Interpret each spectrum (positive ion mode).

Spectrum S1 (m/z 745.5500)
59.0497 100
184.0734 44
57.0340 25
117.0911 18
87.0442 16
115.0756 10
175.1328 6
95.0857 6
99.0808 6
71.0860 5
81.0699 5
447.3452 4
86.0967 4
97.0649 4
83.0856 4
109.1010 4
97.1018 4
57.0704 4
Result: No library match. Ranked ion formulas (unconfirmed): C40H78N2O8P+ (score 0.30, explains 97%). Small ions: 115.0756 C6H11O2+, 99.0808 C6H11O+, 95.0857 C7H11+, 87.0442 C4H7O2+, 59.0497 C3H7O+, 57.0340 C3H5O+. Retention time: 7.5 min.

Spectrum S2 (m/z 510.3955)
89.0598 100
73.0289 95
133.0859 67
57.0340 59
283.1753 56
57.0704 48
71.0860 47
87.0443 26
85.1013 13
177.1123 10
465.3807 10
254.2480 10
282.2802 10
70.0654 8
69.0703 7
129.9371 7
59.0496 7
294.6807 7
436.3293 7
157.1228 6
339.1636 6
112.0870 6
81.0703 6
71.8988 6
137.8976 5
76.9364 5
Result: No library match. No confident formula. Small ions: 157.1228 C9H17O2+, 112.0870 C5H10N3+, 89.0598 C4H9O2+, 87.0443 C4H7O2+, 85.1013 C6H13+, 81.0703 C6H9+, 73.0289 C3H5O2+, 71.0860 C5H11+, 70.0654 C4H8N+, 69.0703 C5H9+, 59.0496 C3H7O+, 57.0704 C4H9+, 57.0340 C3H5O+. Often a marker: 89.0598 (polyethylene glycol unit); isomers are possible. Retention time: 7.5 min.

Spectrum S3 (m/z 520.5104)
502.4986 100 = C34H64NO+
280.2637 70 = C18H34NO+
520.5082 64 = precursor
69.0703 32 = C5H9+
81.0701 32 = C6H9+
83.0858 30 = C6H11+
95.0856 27 = C7H11+
97.1012 25 = C7H13+
264.2680 24 = C18H34N+
121.1012 20
93.0700 19 = C7H9+
67.0547 19 = C5H7+
87.0442 17 = C4H7O2+
55.0548 17 = C4H7+
57.0704 16 = C4H9+
135.1168 15 = C10H15+
107.0855 13 = C8H11+
79.0544 8 = C6H7+
59.0498 7 = C3H7O+
109.1016 7 = C8H13+
71.0860 7 = C5H11+
57.0340 5 = C3H5O+
386.3789 5
149.1325 5 = C11H17+
97.0648 5 = C6H9O+
256.2632 4 = C16H34NO+
503.5031 4
387.3870 4
112.9997 4
229.1748 4
278.2463 3
239.8764 3
85.1014 3
141.8898 3
Result: Likely formula C34H67NO3 ([M+H-H2O]+, ion C34H66NO2+). (p = 0.71). Retention time: 7.2 min.

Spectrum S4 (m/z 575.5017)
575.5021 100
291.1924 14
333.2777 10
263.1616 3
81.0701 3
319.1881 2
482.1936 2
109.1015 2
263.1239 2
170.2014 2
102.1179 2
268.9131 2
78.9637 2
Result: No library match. No confident formula. Small ions: 109.1015 C8H13+, 81.0701 C6H9+. Retention time: 7.3 min.

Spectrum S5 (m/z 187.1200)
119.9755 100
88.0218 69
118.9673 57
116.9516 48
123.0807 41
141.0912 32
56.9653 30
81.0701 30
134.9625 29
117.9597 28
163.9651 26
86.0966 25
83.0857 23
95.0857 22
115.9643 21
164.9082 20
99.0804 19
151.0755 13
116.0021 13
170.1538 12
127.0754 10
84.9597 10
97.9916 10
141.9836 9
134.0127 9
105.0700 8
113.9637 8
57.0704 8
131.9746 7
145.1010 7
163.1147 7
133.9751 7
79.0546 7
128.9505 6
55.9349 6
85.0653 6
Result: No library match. No confident formula. Small ions: 141.0912 C8H13O2+, 105.0700 C8H9+, 95.0857 C7H11+, 86.0966 C5H12N+, 83.0857 C6H11+, 81.0701 C6H9+, 79.0546 C6H7+, 57.0704 C4H9+. Often a marker: 86.0966 (leucine or isoleucine immonium); isomers are possible. Retention time: 8.7 min.

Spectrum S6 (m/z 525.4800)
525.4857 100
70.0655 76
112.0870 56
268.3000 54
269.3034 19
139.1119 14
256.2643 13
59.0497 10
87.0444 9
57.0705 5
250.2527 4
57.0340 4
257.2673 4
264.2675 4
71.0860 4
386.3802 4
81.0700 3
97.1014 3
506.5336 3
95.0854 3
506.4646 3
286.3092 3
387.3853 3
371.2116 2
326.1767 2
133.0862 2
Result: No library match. No confident formula. Small ions: 139.1119 C9H15O+, 112.0870 C5H10N3+, 87.0444 C4H7O2+, 70.0655 C4H8N+, 59.0497 C3H7O+, 57.0705 C4H9+, 57.0340 C3H5O+. Often a marker: 70.0655 (proline immonium); isomers are possible. Retention time: 7.4 min.

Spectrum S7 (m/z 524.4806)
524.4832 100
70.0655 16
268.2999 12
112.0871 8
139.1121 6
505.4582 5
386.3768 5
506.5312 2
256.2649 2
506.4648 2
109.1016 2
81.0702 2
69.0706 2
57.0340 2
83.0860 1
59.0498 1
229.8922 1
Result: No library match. No confident formula. Small ions: 139.1121 C9H15O+, 109.1016 C8H13+, 83.0860 C6H11+, 81.0702 C6H9+, 70.0655 C4H8N+, 69.0706 C5H9+, 59.0498 C3H7O+, 57.0340 C3H5O+. Often a marker: 70.0655 (proline immonium); isomers are possible. Retention time: 7.6 min.

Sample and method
Source: Homo sapiens
MS platform: Q Exactive
Sample metadata: clinical group: healthy; method: C18 positive ESI, Q Exactive; extract: ethanol-water (9:1); material: anal region
Title: Amerindians UrbanizationGradient
